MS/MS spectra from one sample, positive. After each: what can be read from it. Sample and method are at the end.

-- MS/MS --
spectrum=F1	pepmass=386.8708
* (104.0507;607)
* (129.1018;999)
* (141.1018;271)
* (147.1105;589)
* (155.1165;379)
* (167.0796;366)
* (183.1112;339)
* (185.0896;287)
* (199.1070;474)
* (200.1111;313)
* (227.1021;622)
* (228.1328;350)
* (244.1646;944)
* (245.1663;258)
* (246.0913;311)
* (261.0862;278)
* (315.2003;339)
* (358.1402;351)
Unknown. Retention 3.4 min.

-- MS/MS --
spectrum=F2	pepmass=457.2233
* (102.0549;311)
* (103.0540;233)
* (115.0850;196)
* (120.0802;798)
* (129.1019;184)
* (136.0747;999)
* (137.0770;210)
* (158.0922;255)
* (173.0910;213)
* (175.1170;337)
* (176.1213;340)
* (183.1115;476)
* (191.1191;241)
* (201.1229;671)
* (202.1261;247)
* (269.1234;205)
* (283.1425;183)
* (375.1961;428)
Small ions: 120.0802 C8H10N+, 115.0850 C5H11N2O+, 103.0540 C8H7+, 102.0549 C4H8NO2+. Retention 3.3 min.

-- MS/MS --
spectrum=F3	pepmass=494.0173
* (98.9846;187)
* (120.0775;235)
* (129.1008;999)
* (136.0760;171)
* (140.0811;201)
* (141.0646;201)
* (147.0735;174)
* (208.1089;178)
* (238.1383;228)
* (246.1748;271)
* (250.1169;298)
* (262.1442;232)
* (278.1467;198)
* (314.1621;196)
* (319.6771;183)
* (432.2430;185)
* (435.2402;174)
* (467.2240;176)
Small ions: 136.0760 C8H10NO+. Retention 3.0 min.

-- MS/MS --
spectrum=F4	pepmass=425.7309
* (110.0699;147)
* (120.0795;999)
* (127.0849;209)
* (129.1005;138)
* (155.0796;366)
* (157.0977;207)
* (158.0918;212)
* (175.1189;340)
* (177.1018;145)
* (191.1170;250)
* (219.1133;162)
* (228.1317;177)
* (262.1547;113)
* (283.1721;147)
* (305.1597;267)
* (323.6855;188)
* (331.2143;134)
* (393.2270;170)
Unknown. Retention 3.9 min.

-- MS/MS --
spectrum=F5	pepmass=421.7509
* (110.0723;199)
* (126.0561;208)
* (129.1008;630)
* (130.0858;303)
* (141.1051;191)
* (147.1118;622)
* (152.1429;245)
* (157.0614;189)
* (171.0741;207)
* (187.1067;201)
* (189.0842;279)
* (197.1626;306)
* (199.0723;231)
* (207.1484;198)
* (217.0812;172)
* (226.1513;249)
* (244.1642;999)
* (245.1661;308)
Small ions: 152.1429 C10H18N+, 147.1118 C6H15N2O2+. Retention 3.4 min.

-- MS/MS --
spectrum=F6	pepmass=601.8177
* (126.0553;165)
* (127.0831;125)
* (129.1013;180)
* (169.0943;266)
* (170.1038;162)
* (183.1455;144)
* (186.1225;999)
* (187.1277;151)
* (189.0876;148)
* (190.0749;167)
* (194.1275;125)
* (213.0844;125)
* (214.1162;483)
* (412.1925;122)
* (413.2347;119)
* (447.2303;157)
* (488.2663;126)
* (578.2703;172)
Small ions: 126.0553 C6H8NO2+. Retention 3.9 min.

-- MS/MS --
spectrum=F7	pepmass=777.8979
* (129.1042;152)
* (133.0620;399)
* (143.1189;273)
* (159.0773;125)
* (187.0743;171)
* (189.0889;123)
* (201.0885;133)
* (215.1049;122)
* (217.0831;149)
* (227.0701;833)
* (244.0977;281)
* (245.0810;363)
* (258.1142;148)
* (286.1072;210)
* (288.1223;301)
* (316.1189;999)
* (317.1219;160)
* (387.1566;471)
Unassigned. Retention 3.8 min.

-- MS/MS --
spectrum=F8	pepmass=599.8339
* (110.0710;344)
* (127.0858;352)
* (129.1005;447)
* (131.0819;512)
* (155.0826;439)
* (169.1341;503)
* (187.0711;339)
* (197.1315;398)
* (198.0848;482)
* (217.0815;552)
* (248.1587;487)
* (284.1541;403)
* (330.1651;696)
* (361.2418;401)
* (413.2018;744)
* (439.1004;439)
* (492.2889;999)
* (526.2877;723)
Small ions: 169.1341 C9H17N2O+. Retention 3.9 min.

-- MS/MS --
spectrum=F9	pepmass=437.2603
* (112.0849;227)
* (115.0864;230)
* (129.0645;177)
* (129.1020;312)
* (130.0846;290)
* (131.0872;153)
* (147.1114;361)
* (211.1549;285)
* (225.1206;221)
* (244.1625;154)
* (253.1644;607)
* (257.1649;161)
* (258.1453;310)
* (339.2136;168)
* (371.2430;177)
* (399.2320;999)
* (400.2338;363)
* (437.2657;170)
Small ions: 147.1114 C6H15N2O2+, 115.0864 C5H11N2O+. Retention 2.5 min.

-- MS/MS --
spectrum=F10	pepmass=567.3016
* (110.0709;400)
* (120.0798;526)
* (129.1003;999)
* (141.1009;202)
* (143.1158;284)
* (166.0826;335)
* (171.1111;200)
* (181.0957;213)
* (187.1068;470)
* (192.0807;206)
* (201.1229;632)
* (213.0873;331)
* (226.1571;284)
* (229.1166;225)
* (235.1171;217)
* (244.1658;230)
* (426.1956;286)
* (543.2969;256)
Small ions: 120.0798 C8H10N+. Retention 4.5 min.

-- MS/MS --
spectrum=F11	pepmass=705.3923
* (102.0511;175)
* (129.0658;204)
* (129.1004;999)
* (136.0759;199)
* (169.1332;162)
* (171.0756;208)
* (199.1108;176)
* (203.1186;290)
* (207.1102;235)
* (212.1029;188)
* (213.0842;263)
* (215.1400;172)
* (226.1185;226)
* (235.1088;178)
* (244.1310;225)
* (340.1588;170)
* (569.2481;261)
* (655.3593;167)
Small ions: 136.0759 C8H10NO+. Retention 4.0 min.

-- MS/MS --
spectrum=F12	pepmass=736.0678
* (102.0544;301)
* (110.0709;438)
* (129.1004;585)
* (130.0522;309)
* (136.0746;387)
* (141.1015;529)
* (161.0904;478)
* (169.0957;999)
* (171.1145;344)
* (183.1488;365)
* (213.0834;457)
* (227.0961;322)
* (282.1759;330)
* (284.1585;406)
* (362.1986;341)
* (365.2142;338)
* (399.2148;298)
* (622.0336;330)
Small ions: 161.0904 C6H13N2O3+, 102.0544 C4H8NO2+. Retention 4.6 min.

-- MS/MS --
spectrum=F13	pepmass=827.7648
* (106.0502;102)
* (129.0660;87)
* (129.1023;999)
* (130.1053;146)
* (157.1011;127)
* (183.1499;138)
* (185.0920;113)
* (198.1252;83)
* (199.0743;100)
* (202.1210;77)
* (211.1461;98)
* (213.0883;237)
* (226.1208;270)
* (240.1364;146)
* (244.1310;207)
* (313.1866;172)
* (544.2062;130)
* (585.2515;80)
Small ions: 157.1011 C12H13+, 106.0502 C3H8NO3+. Retention 3.8 min.

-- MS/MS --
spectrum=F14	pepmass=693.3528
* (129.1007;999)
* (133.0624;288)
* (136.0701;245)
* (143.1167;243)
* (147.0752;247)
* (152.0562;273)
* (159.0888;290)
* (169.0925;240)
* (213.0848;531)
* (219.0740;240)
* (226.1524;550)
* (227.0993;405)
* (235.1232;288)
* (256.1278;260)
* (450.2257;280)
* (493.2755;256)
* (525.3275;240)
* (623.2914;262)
Small ions: 147.0752 C5H11N2O3+. Retention 4.6 min.

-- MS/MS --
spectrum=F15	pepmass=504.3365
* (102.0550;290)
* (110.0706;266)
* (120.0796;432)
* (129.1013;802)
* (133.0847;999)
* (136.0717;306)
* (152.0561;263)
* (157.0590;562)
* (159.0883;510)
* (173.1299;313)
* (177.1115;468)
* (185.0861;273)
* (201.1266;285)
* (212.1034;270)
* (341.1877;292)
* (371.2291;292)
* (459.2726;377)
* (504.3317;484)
Small ions: 102.0550 C4H8NO2+. Retention 3.5 min.

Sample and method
Organism: Homo sapiens
Instrument: maXis
Preparation in this study: 2013 protocol into aqueous and organic fractions; UPLC-QTOF MS on a maXis instrument.
Study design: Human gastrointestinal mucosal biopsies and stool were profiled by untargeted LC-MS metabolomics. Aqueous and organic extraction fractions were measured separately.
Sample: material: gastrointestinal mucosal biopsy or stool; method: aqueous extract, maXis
Data set: Human dataset
Keywords: Human, Gastrointestinal tract
MassIVE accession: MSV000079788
